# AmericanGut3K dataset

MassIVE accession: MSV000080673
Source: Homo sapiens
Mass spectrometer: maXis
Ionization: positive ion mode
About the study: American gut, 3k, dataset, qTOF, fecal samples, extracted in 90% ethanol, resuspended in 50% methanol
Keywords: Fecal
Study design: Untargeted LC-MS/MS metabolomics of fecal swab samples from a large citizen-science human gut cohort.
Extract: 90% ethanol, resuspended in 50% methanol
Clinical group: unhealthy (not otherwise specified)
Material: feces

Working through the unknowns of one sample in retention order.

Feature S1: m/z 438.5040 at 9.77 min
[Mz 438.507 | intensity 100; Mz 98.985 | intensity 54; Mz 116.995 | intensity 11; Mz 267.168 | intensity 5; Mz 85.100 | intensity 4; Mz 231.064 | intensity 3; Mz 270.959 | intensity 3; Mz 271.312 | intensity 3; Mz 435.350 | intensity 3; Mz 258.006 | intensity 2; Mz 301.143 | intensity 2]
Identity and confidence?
Likely inorganic or metal-containing ion. Estimated probability 0.80.

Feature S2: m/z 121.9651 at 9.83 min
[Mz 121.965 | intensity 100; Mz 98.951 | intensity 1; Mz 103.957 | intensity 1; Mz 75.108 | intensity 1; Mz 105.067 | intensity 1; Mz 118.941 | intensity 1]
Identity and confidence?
Likely inorganic or metal-containing ion. This scan alone may not settle the call. Estimated probability 0.57.

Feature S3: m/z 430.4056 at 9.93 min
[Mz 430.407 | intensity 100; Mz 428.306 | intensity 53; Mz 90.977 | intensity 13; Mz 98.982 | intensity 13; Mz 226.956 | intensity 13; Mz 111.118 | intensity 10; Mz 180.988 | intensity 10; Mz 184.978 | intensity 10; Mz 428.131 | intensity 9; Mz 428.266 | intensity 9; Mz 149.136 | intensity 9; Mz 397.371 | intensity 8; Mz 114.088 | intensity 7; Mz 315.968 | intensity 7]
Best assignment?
Ion formula probably C29H52NO+. This scan alone may not settle the call.

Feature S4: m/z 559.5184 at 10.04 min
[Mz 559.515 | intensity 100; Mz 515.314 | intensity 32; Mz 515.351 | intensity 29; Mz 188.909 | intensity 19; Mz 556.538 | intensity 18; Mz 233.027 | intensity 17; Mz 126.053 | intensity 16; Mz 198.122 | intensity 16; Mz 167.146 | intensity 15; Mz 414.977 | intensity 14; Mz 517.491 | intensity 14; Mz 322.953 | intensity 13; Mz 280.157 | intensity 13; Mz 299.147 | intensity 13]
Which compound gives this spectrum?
Ion formula probably C34H68N2NaO2+. Another ion of the same compound would help confirm this.

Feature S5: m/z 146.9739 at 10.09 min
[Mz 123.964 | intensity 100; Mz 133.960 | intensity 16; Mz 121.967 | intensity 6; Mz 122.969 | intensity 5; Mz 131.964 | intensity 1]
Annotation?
Likely inorganic or metal-containing ion. Estimated probability 0.80.

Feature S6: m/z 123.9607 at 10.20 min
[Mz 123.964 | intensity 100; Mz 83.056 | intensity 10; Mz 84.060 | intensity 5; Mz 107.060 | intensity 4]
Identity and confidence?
Likely inorganic or metal-containing ion. This scan alone may not settle the call. Estimated probability 0.56.

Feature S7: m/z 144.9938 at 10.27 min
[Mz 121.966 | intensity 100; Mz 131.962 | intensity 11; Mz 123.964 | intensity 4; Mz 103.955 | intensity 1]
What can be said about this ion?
Likely inorganic or metal-containing ion. Estimated probability 0.80.

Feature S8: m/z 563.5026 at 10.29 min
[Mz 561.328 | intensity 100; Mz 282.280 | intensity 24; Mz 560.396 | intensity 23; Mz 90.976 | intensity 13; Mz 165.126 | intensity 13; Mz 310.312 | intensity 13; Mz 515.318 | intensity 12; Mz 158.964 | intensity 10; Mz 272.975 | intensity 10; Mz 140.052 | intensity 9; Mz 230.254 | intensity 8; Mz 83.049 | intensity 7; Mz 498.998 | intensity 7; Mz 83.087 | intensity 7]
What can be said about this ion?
The ion is C36H67O4+. This scan alone may not settle the call. Much of the strong signal is not assigned to this ion.

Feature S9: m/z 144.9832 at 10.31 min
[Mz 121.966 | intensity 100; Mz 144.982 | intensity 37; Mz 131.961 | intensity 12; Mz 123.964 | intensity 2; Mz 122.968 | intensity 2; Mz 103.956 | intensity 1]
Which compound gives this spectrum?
Ion formula probably C5H2N2NaS+. The call may need more than this one scan. Much of the strong signal is not assigned to this ion.

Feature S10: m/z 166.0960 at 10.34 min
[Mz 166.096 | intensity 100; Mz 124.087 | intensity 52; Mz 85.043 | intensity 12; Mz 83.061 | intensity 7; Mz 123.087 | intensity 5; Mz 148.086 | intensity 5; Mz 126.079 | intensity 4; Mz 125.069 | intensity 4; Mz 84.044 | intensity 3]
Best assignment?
Low-mass fragments fit 84.044 C4H6NO+, 83.061 C4H7N2+.

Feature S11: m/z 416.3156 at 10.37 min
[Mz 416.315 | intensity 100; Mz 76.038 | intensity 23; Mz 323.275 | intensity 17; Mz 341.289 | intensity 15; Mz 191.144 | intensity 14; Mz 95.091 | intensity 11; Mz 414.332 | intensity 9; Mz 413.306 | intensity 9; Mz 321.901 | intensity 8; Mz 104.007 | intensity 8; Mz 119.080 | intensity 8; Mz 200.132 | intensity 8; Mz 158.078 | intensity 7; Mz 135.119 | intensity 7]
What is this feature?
The ion is C26H42NO3+. This scan alone may not settle the call.

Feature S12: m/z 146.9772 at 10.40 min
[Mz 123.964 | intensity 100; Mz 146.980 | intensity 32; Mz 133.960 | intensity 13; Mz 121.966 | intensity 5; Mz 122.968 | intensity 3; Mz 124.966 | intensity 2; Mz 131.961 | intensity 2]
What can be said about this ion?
Likely inorganic or metal-containing ion. Estimated probability 0.80.

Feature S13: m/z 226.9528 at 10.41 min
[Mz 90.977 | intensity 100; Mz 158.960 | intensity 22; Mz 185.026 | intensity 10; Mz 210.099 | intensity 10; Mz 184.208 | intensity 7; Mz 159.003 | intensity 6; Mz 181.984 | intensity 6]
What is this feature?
Likely salt cluster ion: C3H3O6Na4+. Estimated probability 0.97.

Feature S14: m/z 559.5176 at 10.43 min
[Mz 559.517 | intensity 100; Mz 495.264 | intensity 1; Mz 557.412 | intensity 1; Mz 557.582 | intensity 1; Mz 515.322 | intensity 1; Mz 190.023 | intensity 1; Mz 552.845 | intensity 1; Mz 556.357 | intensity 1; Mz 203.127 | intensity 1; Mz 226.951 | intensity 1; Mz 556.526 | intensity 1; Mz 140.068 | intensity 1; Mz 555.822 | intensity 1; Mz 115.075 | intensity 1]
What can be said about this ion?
The ion is C34H68N2NaO2+. Another ion of the same compound would help confirm this.

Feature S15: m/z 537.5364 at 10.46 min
[Mz 282.279 | intensity 100 | ann C18H36NO+; Mz 537.537 | intensity 81 | ann precursor; Mz 299.306 | intensity 24 | ann C18H39N2O+; Mz 283.281 | intensity 24; Mz 281.293 | intensity 17 | ann C18H37N2+; Mz 300.310 | intensity 5; Mz 284.286 | intensity 2; Mz 310.307 | intensity 1; Mz 254.244 | intensity 1; Mz 101.070 | intensity 1; Mz 271.274 | intensity 1; Mz 519.517 | intensity 1]
Annotation?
Tentatively N-[2-(hexadecanoylamino)ethyl]hexadecanamide, CCCCCCCCCCCCCCCC(=O)NCCNC(=O)CCCCCCCCCCCCCCC or a related isomer (C34H68N2O2, [M+H]+). Class: Fatty Acyls. Estimated probability 0.68.
Possible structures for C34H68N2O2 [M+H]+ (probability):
N-[2-(hexadecanoylamino)ethyl]hexadecanamide, CCCCCCCCCCCCCCCC(=O)NCCNC(=O)CCCCCCCCCCCCCCC 68%
something else 32%

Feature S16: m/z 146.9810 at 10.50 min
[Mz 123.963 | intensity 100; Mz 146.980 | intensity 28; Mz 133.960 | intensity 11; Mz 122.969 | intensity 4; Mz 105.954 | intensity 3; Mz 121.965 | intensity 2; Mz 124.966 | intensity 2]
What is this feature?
Likely inorganic or metal-containing ion. Estimated probability 0.80.
